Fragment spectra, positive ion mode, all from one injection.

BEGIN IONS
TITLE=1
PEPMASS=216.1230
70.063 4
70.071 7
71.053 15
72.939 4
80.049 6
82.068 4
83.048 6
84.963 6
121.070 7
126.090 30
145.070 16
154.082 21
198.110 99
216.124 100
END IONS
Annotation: Tentative composition C10H18NO4+. This spectrum alone may not be enough to confirm it. tR 1407 s.

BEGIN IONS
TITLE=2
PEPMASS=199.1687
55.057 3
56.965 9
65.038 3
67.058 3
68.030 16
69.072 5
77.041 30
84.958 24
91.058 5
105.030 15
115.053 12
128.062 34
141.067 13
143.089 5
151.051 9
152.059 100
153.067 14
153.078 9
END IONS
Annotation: Tentative composition C12H23O2+. Some main peaks are unassigned, so the spectrum may be mixed. tR 1408 s.

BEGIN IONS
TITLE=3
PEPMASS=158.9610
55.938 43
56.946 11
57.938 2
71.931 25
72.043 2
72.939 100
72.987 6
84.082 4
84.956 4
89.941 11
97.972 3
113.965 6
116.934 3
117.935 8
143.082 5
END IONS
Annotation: Reads as inorganic or metal-containing ion. Estimated probability 0.80. tR 1409 s.

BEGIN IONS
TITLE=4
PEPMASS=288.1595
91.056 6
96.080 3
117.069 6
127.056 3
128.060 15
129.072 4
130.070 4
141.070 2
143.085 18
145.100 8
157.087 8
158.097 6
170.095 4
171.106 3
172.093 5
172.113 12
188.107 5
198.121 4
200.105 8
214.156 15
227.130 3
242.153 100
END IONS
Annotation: Low-mass fragments fit 172.113 C12H14N+, 158.097 C11H12N+, 143.085 C11H11+. tR 1410 s.

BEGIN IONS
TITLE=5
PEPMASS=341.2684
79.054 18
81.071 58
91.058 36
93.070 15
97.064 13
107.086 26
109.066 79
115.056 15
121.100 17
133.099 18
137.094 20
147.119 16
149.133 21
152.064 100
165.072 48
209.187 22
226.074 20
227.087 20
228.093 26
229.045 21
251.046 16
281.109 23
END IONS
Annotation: Assigned ions: 109.066 C7H9O+, 81.071 C6H9+. Tentative composition C20H37O4+. tR 1410 s.

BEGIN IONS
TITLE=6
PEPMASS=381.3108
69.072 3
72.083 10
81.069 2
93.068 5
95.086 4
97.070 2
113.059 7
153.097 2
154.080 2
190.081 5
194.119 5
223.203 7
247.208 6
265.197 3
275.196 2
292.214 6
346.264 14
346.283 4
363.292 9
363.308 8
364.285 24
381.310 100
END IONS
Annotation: Losses from the precursor: NH3 to 364.285. Main product ions: 364.285 C22H38NO3+, 113.059 C6H9O2+. Tentative composition C22H41N2O3+. tR 1413 s.

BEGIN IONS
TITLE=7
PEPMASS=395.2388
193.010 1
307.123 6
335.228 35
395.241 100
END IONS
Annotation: Tentative composition C20H36NaO6+. This scan alone may not settle the call. tR 1413 s.

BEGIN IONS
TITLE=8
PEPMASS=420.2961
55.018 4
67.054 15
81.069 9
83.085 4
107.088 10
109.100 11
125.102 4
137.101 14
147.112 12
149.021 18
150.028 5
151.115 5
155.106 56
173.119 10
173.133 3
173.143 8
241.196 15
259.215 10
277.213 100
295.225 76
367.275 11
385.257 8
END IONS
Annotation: Low-mass fragments fit 147.112 C6H15N2O2+, 67.054 C5H7+. tR 1413 s.

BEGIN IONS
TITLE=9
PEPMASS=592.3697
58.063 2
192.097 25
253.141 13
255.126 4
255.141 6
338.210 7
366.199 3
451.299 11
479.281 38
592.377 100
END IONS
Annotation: Peaks explained: 451.299 C28H39N2O3+, 366.199 C13H28N5O7+, 338.210 C17H28N3O4+, 253.141 C9H21N2O6+. [M+H]+ of C30H49N5O7; probably Roseotoxin B, C=CCC1OC(=O)CCN=C(O)C(C)N(C)C(=O)C(C(C)C)N(C)C(=O)C(C(C)CC)N=C(O)C2C(C)CCN2C1=O or a near isomer. Estimated probability 0.80. tR 1413 s.
Structure candidates for C30H49N5O7 [M+H]+, most likely first: Roseotoxin B, C=CCC1OC(=O)CCN=C(O)C(C)N(C)C(=O)C(C(C)C)N(C)C(=O)C(C(C)CC)N=C(O)C2C(C)CCN2C1=O 0.80 | something else 0.20

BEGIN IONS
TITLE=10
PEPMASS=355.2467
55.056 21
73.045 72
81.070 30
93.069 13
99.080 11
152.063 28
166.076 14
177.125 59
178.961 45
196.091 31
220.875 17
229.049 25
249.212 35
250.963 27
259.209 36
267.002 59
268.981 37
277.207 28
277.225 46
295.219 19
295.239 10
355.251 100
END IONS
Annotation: Tentative composition C20H35O5+. This scan alone may not settle the call. Some main peaks are unassigned, so the spectrum may be mixed. tR 1414 s.

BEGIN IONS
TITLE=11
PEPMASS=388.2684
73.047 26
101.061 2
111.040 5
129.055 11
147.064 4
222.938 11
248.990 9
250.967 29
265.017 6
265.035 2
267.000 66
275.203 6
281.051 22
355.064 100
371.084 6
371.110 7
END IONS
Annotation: Reads as siloxane background ion. Estimated probability 0.95. tR 1415 s.

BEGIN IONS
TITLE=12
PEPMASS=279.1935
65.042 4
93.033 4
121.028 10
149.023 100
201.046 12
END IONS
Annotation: Formula candidates: C17H27O3+ 0.39. tR 1418 s.

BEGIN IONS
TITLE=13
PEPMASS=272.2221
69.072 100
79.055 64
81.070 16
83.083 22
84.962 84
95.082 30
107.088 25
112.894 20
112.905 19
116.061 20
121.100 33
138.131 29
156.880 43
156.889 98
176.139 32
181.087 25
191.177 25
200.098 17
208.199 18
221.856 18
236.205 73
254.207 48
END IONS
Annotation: Assigned ions: 81.070 C6H9+, 79.055 C6H7+. Tentative composition C15H30NO3+. Some main peaks are unassigned, so the spectrum may be mixed. tR 1421 s.

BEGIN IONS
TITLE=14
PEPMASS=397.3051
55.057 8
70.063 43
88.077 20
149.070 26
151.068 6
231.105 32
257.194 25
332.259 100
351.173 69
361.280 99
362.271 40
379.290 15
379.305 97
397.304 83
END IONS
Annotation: Losses from the precursor: H2O + NH3 to 362.271. Tentative composition C22H41N2O4+. This spectrum alone may not be enough to confirm it. tR 1422 s.

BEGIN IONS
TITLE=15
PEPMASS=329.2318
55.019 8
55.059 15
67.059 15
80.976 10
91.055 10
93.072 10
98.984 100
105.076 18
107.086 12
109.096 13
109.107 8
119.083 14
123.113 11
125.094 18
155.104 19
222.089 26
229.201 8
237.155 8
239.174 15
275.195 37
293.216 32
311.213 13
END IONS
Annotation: Tentative composition C18H33O5+. This scan alone may not settle the call. Some main peaks are unassigned, so the spectrum may be mixed. tR 1426 s.

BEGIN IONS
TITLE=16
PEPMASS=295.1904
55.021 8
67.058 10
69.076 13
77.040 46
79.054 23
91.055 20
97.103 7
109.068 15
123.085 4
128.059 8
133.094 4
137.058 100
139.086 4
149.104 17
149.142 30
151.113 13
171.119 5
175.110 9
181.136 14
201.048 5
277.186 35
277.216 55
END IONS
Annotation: Fragment formulas: 151.113 C10H15O+, 91.055 C7H7+, 79.054 C6H7+. C17H27O4+; most likely C17H26O4 as [M+H]+. No structure assigned. Some main peaks are unassigned, so the spectrum may be mixed. tR 1428 s.

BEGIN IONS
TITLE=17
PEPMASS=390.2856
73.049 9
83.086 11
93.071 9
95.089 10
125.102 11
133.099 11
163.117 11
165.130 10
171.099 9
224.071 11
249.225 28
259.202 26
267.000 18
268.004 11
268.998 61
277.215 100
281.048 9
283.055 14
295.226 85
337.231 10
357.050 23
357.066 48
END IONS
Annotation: Main product ions: 295.226 C18H31O3+, 277.215 C18H29O2+, 83.086 C6H11+. C20H40NO6+; most likely C20H36O6 as [M+NH4]+. No structure assigned. Some main peaks are unassigned, so the spectrum may be mixed. tR 1428 s.

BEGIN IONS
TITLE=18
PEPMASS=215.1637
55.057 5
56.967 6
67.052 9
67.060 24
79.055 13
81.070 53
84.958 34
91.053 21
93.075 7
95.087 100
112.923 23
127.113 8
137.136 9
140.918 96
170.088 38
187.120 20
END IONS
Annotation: Fragments: 95.087 C7H11+, 81.070 C6H9+. Tentative composition C12H23O3+. tR 1430 s.

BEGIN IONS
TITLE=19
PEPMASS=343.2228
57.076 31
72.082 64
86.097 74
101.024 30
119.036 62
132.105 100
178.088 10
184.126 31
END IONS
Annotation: C17H31N2O5+; most likely C17H30N2O5 as [M+H]+. No structure assigned. Likely class: Carboxylic acids and derivatives. This scan alone may not settle the call. Estimated probability 0.87. tR 1431 s.

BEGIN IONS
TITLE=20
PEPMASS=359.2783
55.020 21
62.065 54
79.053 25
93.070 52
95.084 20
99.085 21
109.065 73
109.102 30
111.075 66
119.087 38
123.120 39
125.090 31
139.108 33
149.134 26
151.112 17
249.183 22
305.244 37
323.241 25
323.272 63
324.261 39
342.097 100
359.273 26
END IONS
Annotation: Assigned ions: 109.065 C7H9O+, 93.070 C7H9+. Tentative composition C20H39O5+. tR 1432 s.

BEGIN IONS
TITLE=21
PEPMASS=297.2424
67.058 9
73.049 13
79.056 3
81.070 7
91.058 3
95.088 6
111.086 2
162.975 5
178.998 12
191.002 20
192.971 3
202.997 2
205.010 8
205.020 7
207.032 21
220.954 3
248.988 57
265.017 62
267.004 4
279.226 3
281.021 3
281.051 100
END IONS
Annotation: Reads as siloxane background ion. Estimated probability 0.95. tR 1433 s.

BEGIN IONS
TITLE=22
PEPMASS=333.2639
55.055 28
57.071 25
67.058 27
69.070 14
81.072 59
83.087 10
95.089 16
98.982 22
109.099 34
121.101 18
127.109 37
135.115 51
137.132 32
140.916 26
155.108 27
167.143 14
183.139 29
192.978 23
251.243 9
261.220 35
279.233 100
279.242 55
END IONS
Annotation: Losses from the precursor: 3 H2O to 279.233. Assigned ions: 279.233 C18H31O2+, 183.139 C11H19O2+, 155.108 C9H15O2+, 55.055 C4H7+. C18H37O5+; most likely C18H36O5 as [M+H]+. No structure assigned. tR 1434 s.

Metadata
Source given for the study: vinegar
Instrument: Agilent 5977B,  TripleTOF5600
Material: commercial vinegar
Data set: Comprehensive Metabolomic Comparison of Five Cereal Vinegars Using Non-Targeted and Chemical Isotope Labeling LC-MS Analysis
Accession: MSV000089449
